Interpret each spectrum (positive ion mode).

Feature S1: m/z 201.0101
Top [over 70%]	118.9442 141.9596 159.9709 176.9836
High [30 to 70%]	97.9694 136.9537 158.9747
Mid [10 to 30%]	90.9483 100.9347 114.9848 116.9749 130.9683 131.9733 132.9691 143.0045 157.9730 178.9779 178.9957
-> Likely inorganic or metal-containing ion. RT 83 s.

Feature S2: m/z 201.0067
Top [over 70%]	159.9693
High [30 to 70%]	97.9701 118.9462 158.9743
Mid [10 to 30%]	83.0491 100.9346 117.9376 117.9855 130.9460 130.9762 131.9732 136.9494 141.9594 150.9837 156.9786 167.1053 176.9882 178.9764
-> Likely inorganic or metal-containing ion. RT 88 s.

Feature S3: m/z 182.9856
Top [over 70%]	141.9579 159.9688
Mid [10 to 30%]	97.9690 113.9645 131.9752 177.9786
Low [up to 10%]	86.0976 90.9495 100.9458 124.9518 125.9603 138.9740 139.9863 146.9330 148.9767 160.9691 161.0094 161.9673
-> Likely inorganic or metal-containing ion. RT 91 s.

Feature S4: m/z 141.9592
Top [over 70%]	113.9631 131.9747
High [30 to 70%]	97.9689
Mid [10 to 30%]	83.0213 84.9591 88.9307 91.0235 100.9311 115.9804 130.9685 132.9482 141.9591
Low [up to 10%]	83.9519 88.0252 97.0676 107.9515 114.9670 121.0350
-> Likely inorganic or metal-containing ion. RT 93 s.

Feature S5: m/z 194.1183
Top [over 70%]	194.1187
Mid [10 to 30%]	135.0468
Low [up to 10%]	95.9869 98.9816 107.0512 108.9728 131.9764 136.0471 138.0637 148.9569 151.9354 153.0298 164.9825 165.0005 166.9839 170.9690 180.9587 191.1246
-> The ion is C11H16NO2+. This scan alone may not settle the call. RT 96 s.

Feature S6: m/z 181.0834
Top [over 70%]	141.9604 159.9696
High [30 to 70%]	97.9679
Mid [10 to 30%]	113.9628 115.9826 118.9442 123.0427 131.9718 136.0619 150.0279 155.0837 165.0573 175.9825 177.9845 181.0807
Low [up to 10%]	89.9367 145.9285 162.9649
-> Likely inorganic or metal-containing ion. RT 101 s.

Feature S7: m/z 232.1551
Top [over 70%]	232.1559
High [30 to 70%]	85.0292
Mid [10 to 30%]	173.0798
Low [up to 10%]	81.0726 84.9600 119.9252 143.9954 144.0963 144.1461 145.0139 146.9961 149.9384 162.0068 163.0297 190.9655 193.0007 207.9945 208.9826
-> Ion formula probably C11H22NO4+. RT 104 s.

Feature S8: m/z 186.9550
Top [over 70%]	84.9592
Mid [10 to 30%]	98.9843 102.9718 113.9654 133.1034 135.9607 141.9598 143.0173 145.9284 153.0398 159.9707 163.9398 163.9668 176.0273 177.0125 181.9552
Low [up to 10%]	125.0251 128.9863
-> Likely inorganic or metal-containing ion. RT 106 s.

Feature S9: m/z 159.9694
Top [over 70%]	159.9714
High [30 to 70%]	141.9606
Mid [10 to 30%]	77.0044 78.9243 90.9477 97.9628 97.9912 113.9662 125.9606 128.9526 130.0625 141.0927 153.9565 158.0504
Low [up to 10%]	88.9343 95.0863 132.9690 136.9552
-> Likely inorganic or metal-containing ion. RT 107 s.

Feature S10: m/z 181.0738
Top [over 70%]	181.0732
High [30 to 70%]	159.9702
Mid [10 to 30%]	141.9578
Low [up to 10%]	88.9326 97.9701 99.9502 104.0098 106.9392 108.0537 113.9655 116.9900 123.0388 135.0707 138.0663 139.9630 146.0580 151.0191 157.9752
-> Likely inorganic or metal-containing ion. This scan alone may not settle the call. RT 109 s.

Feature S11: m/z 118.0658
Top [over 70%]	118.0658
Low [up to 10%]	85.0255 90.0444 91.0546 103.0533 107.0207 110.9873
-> The ion is C8H8N+. This scan alone may not settle the call. RT 113 s.

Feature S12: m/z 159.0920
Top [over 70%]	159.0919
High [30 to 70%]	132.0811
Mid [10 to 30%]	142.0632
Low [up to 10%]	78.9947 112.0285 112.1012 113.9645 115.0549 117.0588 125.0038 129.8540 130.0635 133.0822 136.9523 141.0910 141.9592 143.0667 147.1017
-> The ion is C10H11N2+. This scan alone may not settle the call. RT 114 s.
Assigned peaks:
  115.0549 C9H7+
  132.0811 C9H10N+
  159.0919 C10H11N2+ (precursor)
Possible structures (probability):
  1,2,3,4-tetrahydropyrrolo[2,3-b]indole, c1ccc2c3c([nH]c2c1)NCC3 as [M+H]+ 0.17
  2-amino-1-(1H-indol-3-yl)ethanol, NCC(O)c1c[nH]c2ccccc12 as [M+H-H2O]+ 0.03
  other 0.80

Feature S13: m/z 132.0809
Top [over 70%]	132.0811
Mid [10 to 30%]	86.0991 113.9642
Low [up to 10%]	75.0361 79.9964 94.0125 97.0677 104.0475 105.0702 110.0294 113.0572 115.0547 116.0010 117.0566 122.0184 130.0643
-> The ion is C9H10N+. This scan alone may not settle the call. RT 114 s.

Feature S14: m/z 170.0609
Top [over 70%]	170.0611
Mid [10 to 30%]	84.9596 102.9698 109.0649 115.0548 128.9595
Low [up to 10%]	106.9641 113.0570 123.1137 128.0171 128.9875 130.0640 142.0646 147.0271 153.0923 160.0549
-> The ion is C11H8NO+. This scan alone may not settle the call. RT 115 s.

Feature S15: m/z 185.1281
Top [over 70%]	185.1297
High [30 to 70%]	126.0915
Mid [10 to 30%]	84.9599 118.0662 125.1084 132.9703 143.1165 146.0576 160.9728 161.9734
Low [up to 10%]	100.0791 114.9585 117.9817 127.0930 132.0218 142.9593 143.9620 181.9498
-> Ion formula probably C9H17N2O2+. This scan alone may not settle the call. RT 116 s.

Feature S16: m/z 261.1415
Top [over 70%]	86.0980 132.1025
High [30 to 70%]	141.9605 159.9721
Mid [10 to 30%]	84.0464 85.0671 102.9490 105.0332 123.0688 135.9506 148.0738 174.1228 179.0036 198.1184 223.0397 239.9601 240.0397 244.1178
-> Fragments with one fitting formula: 132.1025 C6H14NO2+. No formula scored well. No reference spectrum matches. RT 121 s.

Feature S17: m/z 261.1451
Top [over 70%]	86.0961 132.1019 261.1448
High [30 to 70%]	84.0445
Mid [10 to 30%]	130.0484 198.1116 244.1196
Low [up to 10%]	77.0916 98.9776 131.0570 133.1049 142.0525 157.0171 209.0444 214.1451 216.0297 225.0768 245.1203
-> Tentatively gamma-Glutamylleucine, CC(C)CC(NC(=O)CCC(N)C(=O)O)C(=O)O or a related isomer (C11H20N2O5, [M+H]+). Likely class: Carboxylic acids and derivatives. This scan alone may not settle the call. RT 123 s.
Assigned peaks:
  84.0445 C4H6NO+
  86.0961 C5H12N+
  132.1019 C6H14NO2+
  261.1448 C11H21N2O5+ (precursor)
Possible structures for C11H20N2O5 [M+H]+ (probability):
  gamma-Glutamylleucine, CC(C)CC(NC(=O)CCC(N)C(=O)O)C(=O)O 0.40
  gamma-Glu-Ile, CCC(C)C(NC(=O)CCC(N)C(=O)O)C(=O)O 0.18
  2-[[(4S)-4-amino-4-carboxybutanoyl]amino]hexanoic acid, CCCCC(NC(=O)CCC(N)C(=O)O)C(=O)O 0.04
  other 0.38

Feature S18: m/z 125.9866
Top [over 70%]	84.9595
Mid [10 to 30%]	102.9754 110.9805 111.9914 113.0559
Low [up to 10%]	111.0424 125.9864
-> Likely calcium adduct ion: CaC3H4NO2+. RT 124 s.

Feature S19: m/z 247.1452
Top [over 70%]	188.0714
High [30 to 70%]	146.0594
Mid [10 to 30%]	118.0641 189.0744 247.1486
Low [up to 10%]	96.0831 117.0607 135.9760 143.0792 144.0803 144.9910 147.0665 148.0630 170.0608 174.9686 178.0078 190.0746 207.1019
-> Ion formula probably C14H19N2O2+. RT 130 s.
Assigned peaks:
  144.0803 C10H10N+
  146.0594 C9H8NO+
  170.0608 C11H8NO+
  188.0714 C11H10NO2+

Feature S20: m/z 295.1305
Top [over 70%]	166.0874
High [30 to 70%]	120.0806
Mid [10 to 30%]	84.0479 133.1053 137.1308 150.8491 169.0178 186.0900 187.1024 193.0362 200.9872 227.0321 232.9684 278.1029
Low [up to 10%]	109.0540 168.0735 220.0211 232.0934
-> Tentatively Glutamylphenylalanine, NC(CCC(=O)NC(Cc1ccccc1)C(=O)O)C(=O)O (C14H18N2O5, [M+H]+). Likely class: Carboxylic acids and derivatives. RT 134 s.
Assigned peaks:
  120.0806 C8H10N+
  166.0874 C9H12NO2+
  278.1029 C14H16NO5+
Possible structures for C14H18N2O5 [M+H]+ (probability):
  Glutamylphenylalanine, NC(CCC(=O)NC(Cc1ccccc1)C(=O)O)C(=O)O 0.56
  other 0.44

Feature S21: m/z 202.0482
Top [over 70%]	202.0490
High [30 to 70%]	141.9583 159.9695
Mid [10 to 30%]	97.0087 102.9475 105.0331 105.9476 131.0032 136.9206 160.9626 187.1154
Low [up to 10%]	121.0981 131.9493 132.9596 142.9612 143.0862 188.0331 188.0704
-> Ion formula probably C9H9NNaO3+. This ion alone may not settle the call. Some main peaks are unassigned, so the spectrum may be mixed. RT 136 s.

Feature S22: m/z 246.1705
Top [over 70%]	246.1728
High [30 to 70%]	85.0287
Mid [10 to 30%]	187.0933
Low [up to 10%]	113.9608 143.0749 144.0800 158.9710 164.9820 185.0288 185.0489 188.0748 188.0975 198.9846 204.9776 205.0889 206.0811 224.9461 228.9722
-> Fragments with one fitting formula: 85.0287 C4H5O2+. No formula scored well. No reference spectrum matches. RT 138 s.

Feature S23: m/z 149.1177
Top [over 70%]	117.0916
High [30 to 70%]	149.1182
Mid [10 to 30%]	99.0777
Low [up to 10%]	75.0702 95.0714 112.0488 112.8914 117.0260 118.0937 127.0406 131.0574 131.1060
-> Ion C7H17O3+, likely [M+H]+ of C7H16O3; structure open. This scan alone may not settle the call. RT 144 s.
Assigned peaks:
  117.0916 C6H13O2+
  131.1060 C7H15O2+
  149.1182 C7H17O3+ (precursor)

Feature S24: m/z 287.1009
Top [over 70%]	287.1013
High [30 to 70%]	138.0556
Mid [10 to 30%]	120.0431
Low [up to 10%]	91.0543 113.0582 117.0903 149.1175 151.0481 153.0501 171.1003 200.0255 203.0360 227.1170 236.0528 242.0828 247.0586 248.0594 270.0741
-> Ion C13H16N2NaO4+, likely [M+Na]+ of C13H16N2O4; structure open. RT 144 s.
Assigned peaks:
  91.0543 C7H7+
  113.0582 C4H10NaO2+
  117.0903 C6H13O2+
  120.0431 C5H7NNaO+
  138.0556 C7H8NO2+
  151.0481 C5H8N2NaO2+
  270.0741 C13H13NNaO4+
  287.1013 C13H16N2NaO4+ (precursor)

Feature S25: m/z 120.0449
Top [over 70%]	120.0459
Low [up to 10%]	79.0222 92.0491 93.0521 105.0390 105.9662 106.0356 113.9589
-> Ion formula probably C7H6NO+. Possibly formed in the source. RT 145 s.

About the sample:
Organism or sample type: Homo sapiens
MS platform: maXis 4G
Study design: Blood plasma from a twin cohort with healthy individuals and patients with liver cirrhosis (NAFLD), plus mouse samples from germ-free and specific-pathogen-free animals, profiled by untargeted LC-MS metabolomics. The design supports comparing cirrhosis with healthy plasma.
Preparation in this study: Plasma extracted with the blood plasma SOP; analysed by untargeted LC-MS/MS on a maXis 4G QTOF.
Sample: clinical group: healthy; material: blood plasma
Data set: Nobel twin study blood plasma
